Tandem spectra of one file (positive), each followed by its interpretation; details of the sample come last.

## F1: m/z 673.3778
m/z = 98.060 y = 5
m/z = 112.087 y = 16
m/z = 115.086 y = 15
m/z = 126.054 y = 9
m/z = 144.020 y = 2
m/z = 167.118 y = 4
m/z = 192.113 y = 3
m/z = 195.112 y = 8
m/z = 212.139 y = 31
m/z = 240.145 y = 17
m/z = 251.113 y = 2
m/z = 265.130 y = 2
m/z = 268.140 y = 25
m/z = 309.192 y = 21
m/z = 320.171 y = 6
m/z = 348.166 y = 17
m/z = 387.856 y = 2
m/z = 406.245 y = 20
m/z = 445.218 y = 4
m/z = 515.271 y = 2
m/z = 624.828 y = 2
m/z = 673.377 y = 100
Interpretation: Low-mass fragments fit 115.086 C5H11N2O+, 112.087 C5H10N3+, 98.060 C5H8NO+. No confident formula. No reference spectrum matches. Eluted at 68 s.

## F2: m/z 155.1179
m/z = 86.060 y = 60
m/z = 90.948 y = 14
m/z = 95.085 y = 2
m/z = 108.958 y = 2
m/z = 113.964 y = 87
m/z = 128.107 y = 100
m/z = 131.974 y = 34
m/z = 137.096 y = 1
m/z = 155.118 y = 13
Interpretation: C8H15N2O+; most likely C8H14N2O as [M+H]+. No structure assigned. Eluted at 110 s.
Peak assignments: 86.060: C4H8NO+ loss of C4H7N | 128.107: C7H14NO+ loss of HCN | 155.118: precursor
Chance of each structure for C8H14N2O [M+H]+: 4-propan-2-ylmorpholine-3-carbonitrile, CC(C)N1CCOCC1C#N, p=14% | 2-methyl-2-morpholin-4-ylpropanenitrile, CC(C)(C#N)N1CCOCC1, p=3% | something else, p=83%

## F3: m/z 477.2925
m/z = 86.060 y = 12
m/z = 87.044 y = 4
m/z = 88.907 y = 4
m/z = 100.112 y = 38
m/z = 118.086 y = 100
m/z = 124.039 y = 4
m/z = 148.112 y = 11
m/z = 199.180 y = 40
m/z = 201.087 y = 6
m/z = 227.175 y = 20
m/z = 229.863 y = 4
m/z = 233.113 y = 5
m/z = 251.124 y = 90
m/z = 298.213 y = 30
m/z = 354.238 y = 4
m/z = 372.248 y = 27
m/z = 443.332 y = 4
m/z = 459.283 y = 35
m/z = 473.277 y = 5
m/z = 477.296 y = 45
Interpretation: Neutral losses: H2O to 459.283. Low-mass fragments fit 148.112 C10H14N+, 118.086 C5H12NO2+, 100.112 C6H14N+, 86.060 C4H8NO+. Ranked ion formulas (unconfirmed): C24H42N2NaO6+ 0.35. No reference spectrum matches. Eluted at 129 s.

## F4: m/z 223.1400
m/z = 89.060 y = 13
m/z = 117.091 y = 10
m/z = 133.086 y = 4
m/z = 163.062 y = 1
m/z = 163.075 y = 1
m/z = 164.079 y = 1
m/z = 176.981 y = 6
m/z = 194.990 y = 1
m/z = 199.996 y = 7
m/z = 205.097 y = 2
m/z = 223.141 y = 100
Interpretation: Low-mass fragments fit 89.060 C4H9O2+. Possible markers: 89.060 (polyethylene glycol unit). No confident formula. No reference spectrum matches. Eluted at 133 s.

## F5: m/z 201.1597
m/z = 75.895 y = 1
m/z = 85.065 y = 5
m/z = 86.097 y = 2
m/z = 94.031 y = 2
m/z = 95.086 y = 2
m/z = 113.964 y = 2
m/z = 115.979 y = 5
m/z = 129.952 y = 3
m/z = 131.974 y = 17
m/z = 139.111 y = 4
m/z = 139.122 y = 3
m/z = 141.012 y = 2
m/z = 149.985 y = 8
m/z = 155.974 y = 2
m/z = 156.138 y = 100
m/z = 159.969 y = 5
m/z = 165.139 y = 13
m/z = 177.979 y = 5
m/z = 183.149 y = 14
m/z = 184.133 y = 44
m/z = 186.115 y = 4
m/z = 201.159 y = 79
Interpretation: C10H21N2O2+; most likely C10H20N2O2 as [M+H]+. No structure assigned. Eluted at 133 s.
Peak assignments: 85.065: C5H9O+ | 156.138: C9H18NO+ loss of CH3NO | 165.139: C10H17N2+ loss of 2 H2O | 183.149: C10H19N2O+ loss of H2O | 184.133: C10H18NO2+ loss of NH3 | 201.159: precursor
Chance of each structure for C10H20N2O2 [M+H]+: 3-methyl-2-(pentanoylamino)butanamide, CCCCC(=O)NC(C(N)=O)C(C)C, p=7% | 2-(2,2-dimethylpropanoylamino)-3-methylbutanamide, CC(C)C(NC(=O)C(C)(C)C)C(N)=O, p=7% | 3-methyl-2-(3-methylbutanoylamino)butanamide, CC(C)CC(=O)NC(C(N)=O)C(C)C, p=4% | something else, p=82%

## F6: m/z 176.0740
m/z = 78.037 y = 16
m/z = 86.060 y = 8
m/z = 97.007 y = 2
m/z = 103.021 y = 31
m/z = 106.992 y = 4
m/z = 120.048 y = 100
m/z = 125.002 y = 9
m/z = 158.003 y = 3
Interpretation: C7H14NO2S+; most likely C7H13NO2S as [M+H]+. No structure assigned. Eluted at 137 s.
Peak assignments: 78.037: C2H8NS+ loss of C5H6O2 | 86.060: C4H8NO+ loss of C3H6OS | 103.021: C4H7OS+ loss of C3H7NO | 120.048: C4H10NOS+ loss of C3H4O
Chance of each structure for C7H13NO2S [M+H]+: S-(2-acetamidoethyl) propanethioate, CCC(=O)SCCNC(C)=O (in silico), p=15% | S-[2-(propanoylamino)ethyl] ethanethioate, CCC(=O)NCCSC(C)=O, p=4% | something else, p=81%

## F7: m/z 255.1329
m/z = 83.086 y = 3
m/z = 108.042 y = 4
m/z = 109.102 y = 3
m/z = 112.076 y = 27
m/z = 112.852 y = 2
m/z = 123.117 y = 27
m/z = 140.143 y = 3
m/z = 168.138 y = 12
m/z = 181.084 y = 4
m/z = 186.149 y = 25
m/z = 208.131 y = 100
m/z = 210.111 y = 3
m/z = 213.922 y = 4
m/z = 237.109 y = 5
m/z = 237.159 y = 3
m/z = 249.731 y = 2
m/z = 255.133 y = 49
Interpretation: Low-mass fragments fit 168.138 C10H18NO+, 123.117 C9H15+. No confident formula. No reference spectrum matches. Eluted at 139 s.

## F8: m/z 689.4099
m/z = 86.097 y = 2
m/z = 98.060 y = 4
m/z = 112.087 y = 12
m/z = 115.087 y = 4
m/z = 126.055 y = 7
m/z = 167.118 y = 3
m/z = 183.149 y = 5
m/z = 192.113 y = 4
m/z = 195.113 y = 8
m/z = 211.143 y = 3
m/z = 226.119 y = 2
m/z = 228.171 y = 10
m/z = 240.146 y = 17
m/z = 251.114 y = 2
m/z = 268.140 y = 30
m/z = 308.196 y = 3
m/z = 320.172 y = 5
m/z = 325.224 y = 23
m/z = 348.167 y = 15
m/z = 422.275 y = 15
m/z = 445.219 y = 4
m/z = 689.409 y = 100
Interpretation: Low-mass fragments fit 167.118 C9H15N2O+, 115.087 C5H11N2O+, 98.060 C5H8NO+, 86.097 C5H12N+. No confident formula. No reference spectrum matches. Eluted at 141 s.

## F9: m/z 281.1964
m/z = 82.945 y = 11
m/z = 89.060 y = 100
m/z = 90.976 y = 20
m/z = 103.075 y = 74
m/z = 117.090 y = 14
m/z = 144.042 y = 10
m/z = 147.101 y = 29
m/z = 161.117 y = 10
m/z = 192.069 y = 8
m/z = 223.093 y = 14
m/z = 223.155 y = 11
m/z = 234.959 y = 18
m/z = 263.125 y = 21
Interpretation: C13H29O6+; most likely C13H28O6 as [M+H]+. No structure assigned. Eluted at 151 s.
Peak assignments: 89.060: C4H9O2+ | 103.075: C5H11O2+ | 117.090: C6H13O2+ | 147.101: C7H15O3+ | 161.117: C8H17O3+ | 223.155: C10H23O5+ loss of C3H6O
Chance of each structure for C13H28O6 [M+H]+: COCCOCCCOCCOCCOCCOC (in silico), p=11% | CCOCCOCCOCOCCOCCOCC, p=3% | something else, p=86%

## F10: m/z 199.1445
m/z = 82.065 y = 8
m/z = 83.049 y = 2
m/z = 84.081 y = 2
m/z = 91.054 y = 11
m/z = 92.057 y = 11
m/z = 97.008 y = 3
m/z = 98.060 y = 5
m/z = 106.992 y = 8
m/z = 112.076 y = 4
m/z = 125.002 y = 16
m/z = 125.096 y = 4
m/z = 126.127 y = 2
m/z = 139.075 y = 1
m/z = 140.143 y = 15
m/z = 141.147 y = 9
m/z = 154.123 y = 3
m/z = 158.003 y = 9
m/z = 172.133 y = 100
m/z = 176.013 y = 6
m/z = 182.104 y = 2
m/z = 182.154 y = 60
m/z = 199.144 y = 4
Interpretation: Best ion formula, uncertain: C10H19N2O2+. Another ion of the same compound would help confirm this. Eluted at 154 s.
Peak assignments: 82.065: C5H8N+ | 91.054: C7H7+ | 98.060: C5H8NO+ | 140.143: C9H18N+ loss of CHNO2 | 172.133: C9H18NO2+ loss of HCN | 199.144: precursor

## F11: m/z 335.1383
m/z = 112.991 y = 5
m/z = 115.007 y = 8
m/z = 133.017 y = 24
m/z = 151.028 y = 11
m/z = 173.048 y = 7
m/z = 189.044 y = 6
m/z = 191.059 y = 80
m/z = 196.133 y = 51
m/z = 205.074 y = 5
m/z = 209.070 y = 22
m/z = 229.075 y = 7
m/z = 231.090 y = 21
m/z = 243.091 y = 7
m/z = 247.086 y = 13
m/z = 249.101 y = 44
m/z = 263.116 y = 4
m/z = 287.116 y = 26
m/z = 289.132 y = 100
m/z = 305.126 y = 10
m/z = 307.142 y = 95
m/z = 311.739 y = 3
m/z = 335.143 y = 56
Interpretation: Likely metal adduct ion. Eluted at 158 s.

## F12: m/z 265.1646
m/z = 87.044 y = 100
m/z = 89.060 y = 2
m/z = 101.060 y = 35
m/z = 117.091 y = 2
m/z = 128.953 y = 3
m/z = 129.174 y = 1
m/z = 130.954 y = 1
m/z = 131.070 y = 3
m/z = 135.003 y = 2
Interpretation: [M+H]+ of C12H24O6; best candidate, uncertain: 18-Crown-6, C1COCCOCCOCCOCCOCCO1. Eluted at 159 s.
Peak assignments: 87.044: C4H7O2+ | 101.060: C5H9O2+
Chance of each structure for C12H24O6 [M+H]+: 18-Crown-6, C1COCCOCCOCCOCCOCCO1, p=51% | 2-[2-[2-(2-ethoxyethoxy)ethoxy]ethoxy]ethyl acetate, CCOCCOCCOCCOCCOC(C)=O (in silico), p=5% | something else, p=44%

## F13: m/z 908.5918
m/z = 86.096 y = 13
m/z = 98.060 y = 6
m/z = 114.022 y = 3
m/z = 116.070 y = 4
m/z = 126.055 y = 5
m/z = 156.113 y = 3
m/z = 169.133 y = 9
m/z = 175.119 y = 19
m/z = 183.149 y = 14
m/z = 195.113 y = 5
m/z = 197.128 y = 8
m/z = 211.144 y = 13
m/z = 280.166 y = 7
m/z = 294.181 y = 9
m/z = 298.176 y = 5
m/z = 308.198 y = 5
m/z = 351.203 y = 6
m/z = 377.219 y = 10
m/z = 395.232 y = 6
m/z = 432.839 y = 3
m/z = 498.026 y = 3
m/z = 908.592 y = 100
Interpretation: Low-mass fragments fit 156.113 C7H14N3O+, 126.055 C6H8NO2+, 116.070 C5H10NO2+, 86.096 C5H12N+. Possible markers: 86.096 (leucine or isoleucine immonium). No confident formula. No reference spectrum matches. Eluted at 162 s.

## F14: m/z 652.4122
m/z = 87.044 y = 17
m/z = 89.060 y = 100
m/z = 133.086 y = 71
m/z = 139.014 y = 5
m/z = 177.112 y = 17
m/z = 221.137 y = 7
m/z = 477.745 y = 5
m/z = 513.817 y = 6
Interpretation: Likely HO-PEG14-OH, OCCOCCOCCOCCOCCOCCOCCOCCOCCOCCOCCOCCOCCOCCO (C28H58O15, [M+NH4]+). Class: Organooxygen compounds. Eluted at 164 s.
Peak assignments: 87.044: C4H7O2+ | 89.060: C4H9O2+ (piece *CCOCCO) | 133.086: C6H13O3+ (piece *CCOCCOCCO) | 177.112: C8H17O4+ (piece *CCOCCOCCOCCO) | 221.137: C10H21O5+ (piece *CCOCCOCCOCCOCCO)
Chance of each structure for C28H58O15 [M+NH4]+: HO-PEG14-OH, OCCOCCOCCOCCOCCOCCOCCOCCOCCOCCOCCOCCOCCOCCO, p=85% | something else, p=15%

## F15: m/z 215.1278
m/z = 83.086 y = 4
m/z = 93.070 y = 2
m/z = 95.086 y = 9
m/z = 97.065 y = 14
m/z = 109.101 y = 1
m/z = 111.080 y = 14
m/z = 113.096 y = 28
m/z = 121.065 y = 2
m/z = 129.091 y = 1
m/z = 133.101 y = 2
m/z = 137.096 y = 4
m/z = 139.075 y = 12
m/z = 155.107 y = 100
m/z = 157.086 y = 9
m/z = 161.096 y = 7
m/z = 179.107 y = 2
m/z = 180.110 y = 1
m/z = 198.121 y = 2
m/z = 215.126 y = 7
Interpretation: [M+H]+ of C11H18O4; best candidate, uncertain: 8,10-dioxoundecanoic acid, CC(=O)CC(=O)CCCCCCC(=O)O. Class: Keto acids and derivatives. Eluted at 165 s.
Peak assignments: 83.086: C6H11+ | 95.086: C7H11+ | 97.065: C6H9O+ | 111.080: C7H11O+ | 113.096: C7H13O+ | 139.075: C8H11O2+ loss of C3H8O2 | 155.107: C9H15O2+ loss of C2H4O2 | 157.086: C8H13O3+ loss of C3H6O | 161.096: C11H13O+ loss of 3 H2O | 215.126: precursor
Chance of each structure for C11H18O4 [M+H]+: 8,10-dioxoundecanoic acid, CC(=O)CC(=O)CCCCCCC(=O)O, p=60% | 6,8-dioxononyl acetate, CC(=O)CC(=O)CCCCCOC(C)=O, p=3% | something else, p=37%

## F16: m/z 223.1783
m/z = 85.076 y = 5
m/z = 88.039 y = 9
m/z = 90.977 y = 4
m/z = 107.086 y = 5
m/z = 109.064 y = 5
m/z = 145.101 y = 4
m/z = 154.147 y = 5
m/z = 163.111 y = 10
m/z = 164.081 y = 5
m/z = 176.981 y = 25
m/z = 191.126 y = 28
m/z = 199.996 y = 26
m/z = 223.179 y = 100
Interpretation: Low-mass fragments fit 85.076 C4H9N2+. No confident formula. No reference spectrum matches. Eluted at 174 s.

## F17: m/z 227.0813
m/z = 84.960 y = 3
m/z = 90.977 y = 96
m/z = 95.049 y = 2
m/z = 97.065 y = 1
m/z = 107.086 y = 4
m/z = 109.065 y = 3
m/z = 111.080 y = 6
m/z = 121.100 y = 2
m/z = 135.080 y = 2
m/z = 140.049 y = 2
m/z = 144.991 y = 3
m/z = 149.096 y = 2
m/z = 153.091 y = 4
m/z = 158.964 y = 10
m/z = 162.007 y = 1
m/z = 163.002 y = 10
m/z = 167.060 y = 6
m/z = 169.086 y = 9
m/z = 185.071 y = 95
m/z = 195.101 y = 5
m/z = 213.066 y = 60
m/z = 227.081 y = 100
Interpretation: C13H11N2O2+; most likely C13H10N2O2 as [M+H]+. No structure assigned. This spectrum alone may not be enough to confirm it. Eluted at 177 s.
Peak assignments: 167.060: C11H7N2+ loss of C2H4O2 | 185.071: C11H9N2O+ loss of C2H2O | 213.066: C12H9N2O2+ loss of CH2 | 227.081: precursor
Chance of each structure for C13H10N2O2 [M+H]+: methyl 9H-pyrido[3,4-b]indole-3-carboxylate, COC(=O)c1cc2c(cn1)[nH]c1ccccc12, p=44% | COC(=O)c1nccc2c1[nH]c1ccccc12, p=9% | something else, p=47%

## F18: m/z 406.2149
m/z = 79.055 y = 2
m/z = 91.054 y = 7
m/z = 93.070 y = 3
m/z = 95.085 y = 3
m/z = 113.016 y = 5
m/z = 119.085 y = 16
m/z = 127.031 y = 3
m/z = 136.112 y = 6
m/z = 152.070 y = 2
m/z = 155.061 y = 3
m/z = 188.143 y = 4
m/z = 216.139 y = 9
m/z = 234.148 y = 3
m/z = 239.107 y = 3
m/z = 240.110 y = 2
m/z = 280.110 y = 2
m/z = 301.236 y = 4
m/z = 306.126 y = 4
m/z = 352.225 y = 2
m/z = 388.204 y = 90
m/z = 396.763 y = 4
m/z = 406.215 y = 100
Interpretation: C23H33ClNO3+; most likely C23H32ClNO3 as [M+H]+. No structure assigned. Eluted at 178 s.
Peak assignments: 91.054: C7H7+ | 113.016: C6H6Cl+ | 119.085: C9H11+ | 136.112: C9H14N+ | 188.143: C13H18N+ | 216.139: C14H18NO+ | 306.126: C17H21ClNO2+ | 388.204: C23H31ClNO2+ loss of H2O | 406.215: precursor
Chance of each structure for C23H32ClNO3 [M+H]+: halichlorine, CC1C=CC(O)C=C(Cl)CCOC(=O)C2=CCC3CCCC4(CCCC14)N3C2, p=19% | something else, p=81%

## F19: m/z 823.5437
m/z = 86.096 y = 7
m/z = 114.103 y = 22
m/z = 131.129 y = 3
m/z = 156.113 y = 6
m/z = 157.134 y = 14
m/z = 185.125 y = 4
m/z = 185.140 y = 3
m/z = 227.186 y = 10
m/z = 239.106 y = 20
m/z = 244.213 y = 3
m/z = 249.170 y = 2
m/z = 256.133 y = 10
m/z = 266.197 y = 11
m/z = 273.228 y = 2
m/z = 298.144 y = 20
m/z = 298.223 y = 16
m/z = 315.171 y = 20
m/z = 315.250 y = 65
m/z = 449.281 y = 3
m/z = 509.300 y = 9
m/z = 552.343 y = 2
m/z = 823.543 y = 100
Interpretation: Low-mass fragments fit 157.134 C8H17N2O+, 114.103 C5H12N3+, 86.096 C5H12N+. No confident formula. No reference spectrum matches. Eluted at 179 s.

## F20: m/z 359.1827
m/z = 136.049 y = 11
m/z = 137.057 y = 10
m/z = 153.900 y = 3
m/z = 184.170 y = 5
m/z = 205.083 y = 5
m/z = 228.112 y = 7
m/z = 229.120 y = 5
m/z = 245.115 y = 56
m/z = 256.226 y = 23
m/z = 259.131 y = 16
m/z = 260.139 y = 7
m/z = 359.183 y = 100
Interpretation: Best ion formula, uncertain: C19H28NaO5+. Eluted at 179 s.
Peak assignments: 137.057: C6H10NaO2+ | 205.083: C10H14NaO3+ | 228.112: C13H17NaO2+• | 229.120: C13H18NaO2+ | 245.115: C13H18NaO3+ | 260.139: C14H21NaO3+• | 359.183: precursor

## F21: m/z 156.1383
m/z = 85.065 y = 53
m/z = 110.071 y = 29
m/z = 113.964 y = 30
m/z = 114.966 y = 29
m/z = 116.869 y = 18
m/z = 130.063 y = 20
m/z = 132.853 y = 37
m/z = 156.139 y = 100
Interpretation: Best ion formula, uncertain: C9H18NO+. Eluted at 179 s.

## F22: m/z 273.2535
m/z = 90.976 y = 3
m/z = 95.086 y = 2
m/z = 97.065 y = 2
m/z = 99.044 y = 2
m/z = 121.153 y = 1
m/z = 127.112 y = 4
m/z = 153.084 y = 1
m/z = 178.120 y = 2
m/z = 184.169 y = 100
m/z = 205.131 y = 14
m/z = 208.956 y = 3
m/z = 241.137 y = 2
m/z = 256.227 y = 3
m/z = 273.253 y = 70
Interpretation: Best ion formula, uncertain: C15H33N2O2+. Eluted at 180 s.
Peak assignments: 127.112: C8H15O+ | 184.169: C11H22NO+ loss of C4H11NO | 273.253: precursor

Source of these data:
Species: Tunicata
Instrument: Q Exactive
Preparation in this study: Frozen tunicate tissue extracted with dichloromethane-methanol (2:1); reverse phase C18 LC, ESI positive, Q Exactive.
Sample: strain: Didemnum sp 006 RSA SPN Brightorangecrust; extract: dichloromethane-methanol (2:1); material: tunicate tissue; method: C18 reverse phase, ESI positive, Q Exactive
Data set: IIN OSU South African Tunicate samples curated
Accession: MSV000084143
